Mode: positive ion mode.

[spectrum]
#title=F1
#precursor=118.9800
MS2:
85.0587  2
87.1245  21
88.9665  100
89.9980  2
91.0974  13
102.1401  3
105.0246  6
Likely inorganic or metal-containing ion. This scan alone may not settle the call. tR 13.2 min.

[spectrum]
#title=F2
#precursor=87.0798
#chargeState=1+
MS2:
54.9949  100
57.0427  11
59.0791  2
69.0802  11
Ion formula C5H11O+; adduct and structure open. This scan alone may not settle the call. Some main peaks are unassigned, so the spectrum may be mixed. tR 13.2 min.

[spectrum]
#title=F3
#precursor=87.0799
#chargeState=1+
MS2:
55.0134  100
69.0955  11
Ion formula probably C5H11O+. This scan alone may not settle the call. Some main peaks are unassigned, so the spectrum may be mixed. tR 13.3 min.

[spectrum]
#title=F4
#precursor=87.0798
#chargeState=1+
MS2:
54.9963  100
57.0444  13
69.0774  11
Ion formula probably C5H11O+. This scan alone may not settle the call. Some main peaks are unassigned, so the spectrum may be mixed. tR 13.3 min.

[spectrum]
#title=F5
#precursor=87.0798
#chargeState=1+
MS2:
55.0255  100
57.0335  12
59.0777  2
Ion formula probably C5H11O+. This scan alone may not settle the call. Some main peaks are unassigned, so the spectrum may be mixed. tR 13.4 min.

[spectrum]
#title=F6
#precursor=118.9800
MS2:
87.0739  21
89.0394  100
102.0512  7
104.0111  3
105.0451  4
Likely inorganic or metal-containing ion. This scan alone may not settle the call. tR 13.4 min.

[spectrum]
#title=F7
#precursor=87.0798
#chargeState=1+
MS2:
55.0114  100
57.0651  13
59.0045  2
Ion formula probably C5H11O+. This scan alone may not settle the call. Some main peaks are unassigned, so the spectrum may be mixed. tR 13.4 min.

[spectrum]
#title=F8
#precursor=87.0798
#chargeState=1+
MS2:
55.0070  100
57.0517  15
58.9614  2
Ion formula probably C5H11O+. This scan alone may not settle the call. Some main peaks are unassigned, so the spectrum may be mixed. tR 13.4 min.

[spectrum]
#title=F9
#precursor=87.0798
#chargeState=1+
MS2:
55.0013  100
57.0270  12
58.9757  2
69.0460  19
Ion formula probably C5H11O+. This scan alone may not settle the call. Some main peaks are unassigned, so the spectrum may be mixed. tR 13.4 min.

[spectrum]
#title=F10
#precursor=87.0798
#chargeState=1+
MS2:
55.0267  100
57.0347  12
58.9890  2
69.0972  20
Ion formula C5H11O+; adduct and structure open. This scan alone may not settle the call. Some main peaks are unassigned, so the spectrum may be mixed. tR 13.5 min.

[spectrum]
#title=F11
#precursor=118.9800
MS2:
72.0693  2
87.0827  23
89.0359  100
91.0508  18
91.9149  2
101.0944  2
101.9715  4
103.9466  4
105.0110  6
Likely inorganic or metal-containing ion. This scan alone may not settle the call. tR 13.5 min.

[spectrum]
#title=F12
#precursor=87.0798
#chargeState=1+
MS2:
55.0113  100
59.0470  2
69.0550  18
Ion formula probably C5H11O+. This scan alone may not settle the call. Some main peaks are unassigned, so the spectrum may be mixed. tR 13.5 min.

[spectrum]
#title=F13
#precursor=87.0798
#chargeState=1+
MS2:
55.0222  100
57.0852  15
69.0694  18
Ion formula probably C5H11O+. This scan alone may not settle the call. Some main peaks are unassigned, so the spectrum may be mixed. tR 13.5 min.

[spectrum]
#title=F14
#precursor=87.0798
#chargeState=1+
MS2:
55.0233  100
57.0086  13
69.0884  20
Ion formula probably C5H11O+. This scan alone may not settle the call. Some main peaks are unassigned, so the spectrum may be mixed. tR 13.5 min.

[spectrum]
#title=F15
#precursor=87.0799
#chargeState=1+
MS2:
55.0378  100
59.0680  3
Ion formula probably C5H11O+. This scan alone may not settle the call. Some main peaks are unassigned, so the spectrum may be mixed. tR 13.6 min.

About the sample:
Organism or sample type: Homo sapiens
Mass spectrometer: LTQ Orbitrap Velos (Thermo Scientific)
Material: maternal plasma
Study: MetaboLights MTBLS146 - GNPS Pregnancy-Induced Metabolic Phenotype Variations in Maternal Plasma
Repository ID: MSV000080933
